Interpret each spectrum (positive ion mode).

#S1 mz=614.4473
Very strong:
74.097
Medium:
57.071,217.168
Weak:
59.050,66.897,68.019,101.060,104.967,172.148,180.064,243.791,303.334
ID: By mass alone: 101.060 C5H9O2+, 74.097 C4H12N+. Candidate ion formulas, none certain: C30H64NO11+ (52% of fragment height). It comes off at 4.6 min.

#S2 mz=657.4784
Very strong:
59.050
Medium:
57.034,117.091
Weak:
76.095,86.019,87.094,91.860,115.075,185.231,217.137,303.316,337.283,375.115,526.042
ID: [M+H]+ of C33H68O12, probably PPG (11), CC(O)COC(C)COC(C)COC(C)COC(C)COC(C)COC(C)COC(C)COC(C)COC(C)COC(C)CO. Likely class: Organooxygen compounds. This scan alone may not settle the call. Estimated probability 0.86. It comes off at 4.5 min.
Peaks:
- 117.091 = C6H13O2+
- 115.075 = C6H11O2+
- 59.050 = C3H7O+
- 57.034 = C3H5O+
Possible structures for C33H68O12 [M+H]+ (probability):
- PPG (11), CC(O)COC(C)COC(C)COC(C)COC(C)COC(C)COC(C)COC(C)COC(C)COC(C)COC(C)CO, p=86%
- none of these, p=14%

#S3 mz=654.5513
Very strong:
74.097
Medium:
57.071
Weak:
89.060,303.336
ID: By mass alone: 89.060 C4H9O2+, 74.097 C4H12N+. It comes off at 5.7 min.

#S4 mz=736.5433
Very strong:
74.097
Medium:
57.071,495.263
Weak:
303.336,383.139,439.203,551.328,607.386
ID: By mass alone: 74.097 C4H12N+, 57.071 C4H9+. It comes off at 7.5 min.

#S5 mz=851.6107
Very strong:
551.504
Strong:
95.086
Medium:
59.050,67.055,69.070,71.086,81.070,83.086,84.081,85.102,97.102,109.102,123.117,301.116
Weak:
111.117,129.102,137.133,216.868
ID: Tentatively CCCCCCCCCCCCCCCCC(=O)OCC(COP(=O)(O)OCC(O)COC(=O)C(N)CCCCN)OC(=O)CCCCCCCCCCCCCC or a related isomer (C44H87N2O11P, [M+H]+). Likely class: Glycerophospholipids. Estimated probability 0.52. It comes off at 5.0 min.
Peaks:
- 551.504 = C35H67O4+
- 301.116 = C9H22N2O7P+
- 137.133 = C10H17+
- 129.102 = C6H13N2O+
- 123.117 = C9H15+
- 111.117 = C8H15+
- 109.102 = C8H13+
- 97.102 = C7H13+
- 95.086 = C7H11+
- 85.102 = C6H13+
- 84.081 = C5H10N+
- 83.086 = C6H11+
- 81.070 = C6H9+
- 71.086 = C5H11+
- 69.070 = C5H9+
- 67.055 = C5H7+
- 59.050 = C3H7O+
Possible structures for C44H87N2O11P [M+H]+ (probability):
- CCC(C)CCCCCCCCCCCCC(=O)OCC(COP(=O)(O)OCC(O)COC(=O)C(N)CCCCN)OC(=O)CCCCCCCCCCC(C)CC, p=29%
- CCCCCCCCCCCCCCCC(=O)OCC(COP(=O)(O)OCC(O)COC(=O)C(N)CCCCN)OC(=O)CCCCCCCCCCCCCCC, p=17%
- CCCCCCCCCCCCCCCCC(=O)OCC(COP(=O)(O)OCC(O)COC(=O)C(N)CCCCN)OC(=O)CCCCCCCCCCCCCC, p=13%
- none of these, p=41%

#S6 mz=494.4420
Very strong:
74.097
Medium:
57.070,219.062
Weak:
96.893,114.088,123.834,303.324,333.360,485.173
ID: By mass alone: 74.097 C4H12N+, 57.070 C4H9+. It comes off at 5.4 min.

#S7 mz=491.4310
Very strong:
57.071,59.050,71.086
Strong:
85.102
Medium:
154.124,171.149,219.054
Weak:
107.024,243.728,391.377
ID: Ion formula probably C28H59O6+. Another ion of the same compound would help confirm this. Estimated probability 0.67. It comes off at 6.1 min.
Peaks:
- 85.102 = C6H13+
- 71.086 = C5H11+
- 59.050 = C3H7O+
- 57.071 = C4H9+

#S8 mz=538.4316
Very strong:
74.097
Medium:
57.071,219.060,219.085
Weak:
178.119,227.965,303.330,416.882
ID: By mass alone: 74.097 C4H12N+. Candidate ion formulas, none certain: C28H60NO8+ (33% of fragment height). It comes off at 4.4 min.

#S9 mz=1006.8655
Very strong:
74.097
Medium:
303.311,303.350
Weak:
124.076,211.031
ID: By mass alone: 124.076 C7H10NO+, 74.097 C4H12N+. It comes off at 6.4 min.

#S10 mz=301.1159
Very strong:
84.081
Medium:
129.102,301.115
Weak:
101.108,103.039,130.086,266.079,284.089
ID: Likely formula C9H21N2O7P ([M+H]+, ion C9H22N2O7P+). Estimated probability 0.76. It comes off at 5.2 min.
Peaks:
- 301.115 = precursor
- 284.089 = C9H19NO7P+ (loss of NH3)
- 130.086 = C6H12NO2+ (loss of C3H10NO5P)
- 129.102 = C6H13N2O+ (loss of C3H9O6P)
- 101.108 = C5H13N2+
- 84.081 = C5H10N+
Possible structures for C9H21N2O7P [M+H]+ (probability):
- NCCCCC(N)C(=O)OCC(O)COP(=O)(O)O (in silico), p=18%
- none of these, p=82%

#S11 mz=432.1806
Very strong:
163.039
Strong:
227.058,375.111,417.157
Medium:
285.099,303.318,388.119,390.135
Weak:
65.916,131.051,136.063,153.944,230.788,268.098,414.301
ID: Losses from the precursor: C3H6 to 390.135. Candidate ion formulas, none certain: C26H26NO5+ (63% of fragment height). Under C26H26NO5+: main product ions: 390.135 C23H20NO5+, 388.119 C23H18NO5+, 268.098 C16H14NO3+, 163.039 C9H7O3+. It comes off at 5.0 min.

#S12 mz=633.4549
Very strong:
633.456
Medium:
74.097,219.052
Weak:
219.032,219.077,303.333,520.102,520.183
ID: Ion formula probably C32H66NaO10+. Another ion of the same compound would help confirm this. It comes off at 5.6 min.

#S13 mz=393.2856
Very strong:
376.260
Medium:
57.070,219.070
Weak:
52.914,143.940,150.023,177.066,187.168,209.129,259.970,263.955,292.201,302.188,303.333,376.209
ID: Losses from the precursor: NH3 to 376.260. Candidate ion formulas, none certain: C21H37N4O3+ (49% of fragment height). Top candidate: [M+H]+ of C21H36N4O3. Under C21H37N4O3+: fragment formulas: 376.260 C21H34N3O3+, 209.129 C11H17N2O2+, 177.066 C9H9N2O2+, 57.070 C4H9+. It comes off at 4.4 min.

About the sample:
Source given for the study: Staphylococcus
MS platform: Q Exactive HF
Preparation in this study: Butanol extraction of culture supernatant; LC-MS/MS on Q Exactive HF.
Project: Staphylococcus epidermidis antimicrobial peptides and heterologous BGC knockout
Keywords: Antimicrobial Peptides, Non-targeted Metabolomics
Repository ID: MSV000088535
